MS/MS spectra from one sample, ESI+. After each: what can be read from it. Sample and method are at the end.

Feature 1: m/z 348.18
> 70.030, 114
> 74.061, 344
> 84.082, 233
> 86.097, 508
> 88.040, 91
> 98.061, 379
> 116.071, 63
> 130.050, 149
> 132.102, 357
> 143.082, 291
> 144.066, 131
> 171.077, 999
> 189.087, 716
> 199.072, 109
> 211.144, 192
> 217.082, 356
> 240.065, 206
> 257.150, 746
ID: By mass alone: 116.071 C5H10NO2+, 88.040 C3H6NO2+, 86.097 C5H12N+, 84.082 C5H10N+, 74.061 C3H8NO+, 70.030 C3H4NO+. Commonly read as 86.097 (leucine or isoleucine immonium), 84.082 (lysine or pipecolate immonium), though other structures fit. No confident formula. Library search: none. Elutes at 6.3 min.

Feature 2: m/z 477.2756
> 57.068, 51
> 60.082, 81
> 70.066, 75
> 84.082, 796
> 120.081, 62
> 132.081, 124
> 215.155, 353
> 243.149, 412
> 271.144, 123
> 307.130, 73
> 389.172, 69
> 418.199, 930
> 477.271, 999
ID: By mass alone: 84.082 C5H10N+, 70.066 C4H8N+, 60.082 C3H10N+. Commonly read as 84.082 (lysine or pipecolate immonium), though other structures fit. No confident formula. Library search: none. Elutes at 6.2 min.

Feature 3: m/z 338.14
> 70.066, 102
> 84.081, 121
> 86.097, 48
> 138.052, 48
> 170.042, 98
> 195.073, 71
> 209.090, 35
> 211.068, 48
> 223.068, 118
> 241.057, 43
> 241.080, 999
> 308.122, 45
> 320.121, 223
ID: By mass alone: 84.081 C5H10N+, 70.066 C4H8N+. No confident formula. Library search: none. Elutes at 6.4 min.

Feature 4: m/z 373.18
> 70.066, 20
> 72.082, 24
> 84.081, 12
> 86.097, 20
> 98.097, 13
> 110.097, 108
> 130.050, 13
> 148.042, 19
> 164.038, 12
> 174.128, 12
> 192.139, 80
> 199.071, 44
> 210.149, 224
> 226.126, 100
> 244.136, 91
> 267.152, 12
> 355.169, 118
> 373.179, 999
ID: By mass alone: 98.097 C6H12N+, 86.097 C5H12N+, 84.081 C5H10N+, 72.082 C4H10N+, 70.066 C4H8N+. No confident formula. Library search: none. Elutes at 6.2 min.

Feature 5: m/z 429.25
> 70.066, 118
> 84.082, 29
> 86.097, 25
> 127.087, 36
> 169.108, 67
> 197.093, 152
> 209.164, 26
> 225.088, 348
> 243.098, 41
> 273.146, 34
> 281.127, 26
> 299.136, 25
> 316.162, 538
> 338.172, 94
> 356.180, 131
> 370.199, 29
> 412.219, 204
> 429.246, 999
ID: By mass alone: 84.082 C5H10N+, 70.066 C4H8N+. Commonly read as 70.066 (proline immonium), though other structures fit. No confident formula. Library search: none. Elutes at 6.2 min.

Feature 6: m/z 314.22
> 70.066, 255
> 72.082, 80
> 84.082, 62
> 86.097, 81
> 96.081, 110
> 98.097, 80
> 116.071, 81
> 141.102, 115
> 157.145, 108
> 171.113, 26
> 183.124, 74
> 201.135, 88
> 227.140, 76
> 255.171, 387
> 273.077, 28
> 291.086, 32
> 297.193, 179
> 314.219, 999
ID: By mass alone: 98.097 C6H12N+, 86.097 C5H12N+, 84.082 C5H10N+, 72.082 C4H10N+, 70.066 C4H8N+. Commonly read as 86.097 (leucine or isoleucine immonium), 84.082 (lysine or pipecolate immonium), 70.066 (proline immonium), though other structures fit. No confident formula. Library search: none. Elutes at 6.3 min.

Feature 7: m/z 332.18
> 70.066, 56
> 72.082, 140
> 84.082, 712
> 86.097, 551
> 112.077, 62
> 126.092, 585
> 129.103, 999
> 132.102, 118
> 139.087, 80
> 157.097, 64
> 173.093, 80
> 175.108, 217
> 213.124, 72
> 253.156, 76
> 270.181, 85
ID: By mass alone: 86.097 C5H12N+, 84.082 C5H10N+, 72.082 C4H10N+, 70.066 C4H8N+. Commonly read as 86.097 (leucine or isoleucine immonium), 84.082 (lysine or pipecolate immonium), though other structures fit. No confident formula. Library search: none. Elutes at 6.1 min.

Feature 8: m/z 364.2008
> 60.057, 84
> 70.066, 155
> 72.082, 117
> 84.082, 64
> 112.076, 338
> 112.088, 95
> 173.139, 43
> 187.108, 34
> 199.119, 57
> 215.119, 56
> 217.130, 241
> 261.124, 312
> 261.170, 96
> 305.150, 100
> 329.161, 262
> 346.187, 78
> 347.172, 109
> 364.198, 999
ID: By mass alone: 84.082 C5H10N+, 72.082 C4H10N+, 70.066 C4H8N+. Commonly read as 84.082 (lysine or pipecolate immonium), 70.066 (proline immonium), though other structures fit. No confident formula. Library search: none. Elutes at 6.2 min.

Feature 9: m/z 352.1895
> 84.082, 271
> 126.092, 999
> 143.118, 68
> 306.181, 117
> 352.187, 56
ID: By mass alone: 84.082 C5H10N+. Commonly read as 84.082 (lysine or pipecolate immonium), though other structures fit. No confident formula. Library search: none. Elutes at 6.3 min.

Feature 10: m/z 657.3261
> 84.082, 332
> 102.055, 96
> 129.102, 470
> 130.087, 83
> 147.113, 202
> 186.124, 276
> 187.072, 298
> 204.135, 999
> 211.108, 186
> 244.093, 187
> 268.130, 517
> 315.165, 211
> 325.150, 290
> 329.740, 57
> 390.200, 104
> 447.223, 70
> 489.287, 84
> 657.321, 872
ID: By mass alone: 102.055 C4H8NO2+, 84.082 C5H10N+. Commonly read as 84.082 (lysine or pipecolate immonium), though other structures fit. No confident formula. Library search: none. Elutes at 6.2 min.

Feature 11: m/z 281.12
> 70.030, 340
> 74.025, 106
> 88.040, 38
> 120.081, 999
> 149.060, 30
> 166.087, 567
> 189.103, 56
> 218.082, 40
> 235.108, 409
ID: By mass alone: 74.025 C2H4NO2+, 70.030 C3H4NO+. No confident formula. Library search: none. Elutes at 6.3 min.

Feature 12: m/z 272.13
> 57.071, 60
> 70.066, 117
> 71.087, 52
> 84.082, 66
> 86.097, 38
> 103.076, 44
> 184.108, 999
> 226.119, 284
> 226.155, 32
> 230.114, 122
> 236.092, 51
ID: By mass alone: 84.082 C5H10N+, 71.087 C5H11+, 70.066 C4H8N+, 57.071 C4H9+. No confident formula. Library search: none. Elutes at 6.1 min.

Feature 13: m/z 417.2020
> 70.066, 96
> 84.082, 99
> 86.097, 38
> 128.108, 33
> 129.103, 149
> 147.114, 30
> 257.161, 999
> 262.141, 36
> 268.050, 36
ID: By mass alone: 84.082 C5H10N+, 70.066 C4H8N+. No confident formula. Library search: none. Elutes at 6.3 min.

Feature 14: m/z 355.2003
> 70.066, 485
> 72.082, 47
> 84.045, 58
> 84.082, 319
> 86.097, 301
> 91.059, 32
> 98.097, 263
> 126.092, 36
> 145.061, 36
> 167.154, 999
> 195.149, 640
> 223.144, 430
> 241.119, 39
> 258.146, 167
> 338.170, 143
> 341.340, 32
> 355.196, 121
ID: By mass alone: 98.097 C6H12N+, 86.097 C5H12N+, 84.082 C5H10N+, 84.045 C4H6NO+, 70.066 C4H8N+. Commonly read as 86.097 (leucine or isoleucine immonium), 84.082 (lysine or pipecolate immonium), 70.066 (proline immonium), though other structures fit. No confident formula. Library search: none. Elutes at 6.4 min.

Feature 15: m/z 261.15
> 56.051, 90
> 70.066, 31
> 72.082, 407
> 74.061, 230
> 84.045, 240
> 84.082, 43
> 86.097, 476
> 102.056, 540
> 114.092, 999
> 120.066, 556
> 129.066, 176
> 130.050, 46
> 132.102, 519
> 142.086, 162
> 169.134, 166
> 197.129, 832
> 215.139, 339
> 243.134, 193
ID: By mass alone: 86.097 C5H12N+, 84.045 C4H6NO+, 74.061 C3H8NO+, 72.082 C4H10N+, 56.051 C3H6N+. Commonly read as 86.097 (leucine or isoleucine immonium), 84.045 (glutamate or glutamine fragment), though other structures fit. No confident formula. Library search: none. Elutes at 6.1 min.

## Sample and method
Source: Streptomyces coelicolor
Instrument: Diones UltiMate 3000
Study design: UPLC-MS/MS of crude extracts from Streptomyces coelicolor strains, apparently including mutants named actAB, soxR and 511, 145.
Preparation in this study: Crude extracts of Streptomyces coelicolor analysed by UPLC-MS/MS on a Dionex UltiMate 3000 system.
Study: Streptomyces data August 2019
Accession: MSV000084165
